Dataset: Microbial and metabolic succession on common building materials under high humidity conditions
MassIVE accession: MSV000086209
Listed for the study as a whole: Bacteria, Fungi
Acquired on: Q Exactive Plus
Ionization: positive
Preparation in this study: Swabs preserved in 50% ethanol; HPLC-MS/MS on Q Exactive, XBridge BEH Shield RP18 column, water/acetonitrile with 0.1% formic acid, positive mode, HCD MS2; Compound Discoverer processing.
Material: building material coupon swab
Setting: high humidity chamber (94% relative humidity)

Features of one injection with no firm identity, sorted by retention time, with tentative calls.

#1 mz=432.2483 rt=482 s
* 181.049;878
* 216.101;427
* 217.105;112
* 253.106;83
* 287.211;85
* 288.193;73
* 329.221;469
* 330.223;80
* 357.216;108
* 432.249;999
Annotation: Formula candidates: C23H34N3O5+ 0.22. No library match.

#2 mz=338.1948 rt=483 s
* 149.023;226 "C8H5O3+ (C10H23NO2 lost)"
* 175.039;464 "C10H7O3+ (C8H21NO2 lost)"
* 187.075;999
* 192.065;201 "C10H10NO3+ (C8H18O2 lost)"
* 218.081;271
* 241.122;309 "C16H17O2+ (C2H11NO3 lost)"
* 259.132;125 "C16H19O3+ (C2H9NO2 lost)"
* 302.174;878 "C18H24NO3+ (2 H2O lost)"
* 303.177;141
* 320.184;319 "C18H26NO4+ (H2O lost)"
Annotation: Ion C18H28NO5+, likely [M+H]+ of C18H27NO5; structure open. (p = 0.95)

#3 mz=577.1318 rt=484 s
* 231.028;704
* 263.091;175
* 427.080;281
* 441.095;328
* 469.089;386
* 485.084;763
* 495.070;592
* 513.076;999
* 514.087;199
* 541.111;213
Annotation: Mass differences fit 2 H2O to 541.111. No confident formula. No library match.
